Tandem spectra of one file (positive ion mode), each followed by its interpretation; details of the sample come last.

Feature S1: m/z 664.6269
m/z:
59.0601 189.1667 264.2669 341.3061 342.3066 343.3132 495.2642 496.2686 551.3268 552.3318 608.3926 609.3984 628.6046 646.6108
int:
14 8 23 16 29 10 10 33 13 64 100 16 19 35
Best ion formula, uncertain: C42H82NO4+. Much of the strong signal is not assigned to this ion. The spectrum may be mixed. tR 11.9 min. Energy setting: 20.

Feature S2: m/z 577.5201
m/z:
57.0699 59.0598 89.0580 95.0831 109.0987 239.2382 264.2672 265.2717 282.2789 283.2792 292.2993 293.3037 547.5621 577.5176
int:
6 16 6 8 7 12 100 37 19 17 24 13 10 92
Best ion formula, uncertain: C37H69O4+. The call may need more than this one scan. Much of the strong signal is not assigned to this ion. The spectrum may be mixed. tR 11.9 min. Energy setting: 20.

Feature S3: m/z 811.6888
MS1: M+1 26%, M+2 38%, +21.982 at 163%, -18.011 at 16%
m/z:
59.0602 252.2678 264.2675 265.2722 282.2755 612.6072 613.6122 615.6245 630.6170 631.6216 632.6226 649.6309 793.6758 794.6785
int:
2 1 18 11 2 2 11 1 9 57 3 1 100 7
Precursor loses H2O to 793.6758, C6H12O6 to 631.6216. tR 11.9 min. Energy setting: 20.

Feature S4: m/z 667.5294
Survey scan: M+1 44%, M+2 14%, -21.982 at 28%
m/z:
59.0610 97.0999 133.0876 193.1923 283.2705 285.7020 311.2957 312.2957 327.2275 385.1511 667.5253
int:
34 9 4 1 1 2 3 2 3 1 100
The ion is C41H72NaO5+. Another ion of the same compound would help confirm this. tR 11.9 min. Energy setting: 20.

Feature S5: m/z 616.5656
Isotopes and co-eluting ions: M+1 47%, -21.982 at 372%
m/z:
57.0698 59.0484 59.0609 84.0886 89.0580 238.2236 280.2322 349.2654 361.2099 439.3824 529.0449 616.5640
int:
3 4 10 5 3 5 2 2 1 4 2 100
By mass alone: 89.0580 C4H9O2+, 59.0609 C2H7N2+, 59.0484 C3H7O+, 57.0698 C4H9+. Possible markers: 89.0580 (polyethylene glycol unit). tR 11.9 min. Energy setting: 20.

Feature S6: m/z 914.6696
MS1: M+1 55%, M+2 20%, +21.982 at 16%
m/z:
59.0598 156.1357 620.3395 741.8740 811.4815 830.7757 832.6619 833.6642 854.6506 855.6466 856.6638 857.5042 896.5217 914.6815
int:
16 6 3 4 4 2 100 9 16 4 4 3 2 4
Precursor loses C2H4O2 to 854.6506. By mass alone: 59.0598 C2H7N2+. tR 12.0 min. Energy setting: 20.

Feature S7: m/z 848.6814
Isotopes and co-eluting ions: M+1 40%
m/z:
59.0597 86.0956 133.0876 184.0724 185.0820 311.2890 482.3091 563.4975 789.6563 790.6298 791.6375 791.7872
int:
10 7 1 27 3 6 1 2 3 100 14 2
By mass alone: 86.0956 C5H12N+, 59.0597 C2H7N2+. tR 12.0 min. Energy setting: 20.

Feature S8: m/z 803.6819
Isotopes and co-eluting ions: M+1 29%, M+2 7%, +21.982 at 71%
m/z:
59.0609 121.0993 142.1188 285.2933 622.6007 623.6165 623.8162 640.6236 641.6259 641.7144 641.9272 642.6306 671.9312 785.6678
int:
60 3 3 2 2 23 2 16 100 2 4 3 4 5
Precursor loses C6H10O5 to 641.6259, C6H12O6 to 623.6165. By mass alone: 59.0609 C2H7N2+. tR 12.0 min. Energy setting: 20.

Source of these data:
Source given for the study: Mesocricetus auratus
Instrument: Agilent 6545 QTOF
Run details: material: Brain; chromatography: Reversed phase; Agilent InfinityLab Poroshell 120 EC-C18 (100 x 3mm,2.7um)
Title: Advanced Lipidomics Using UHPLC-ESI-QTOF-MS/MS Reveals Novel Lipids in Hibernating Syrian Hamsters
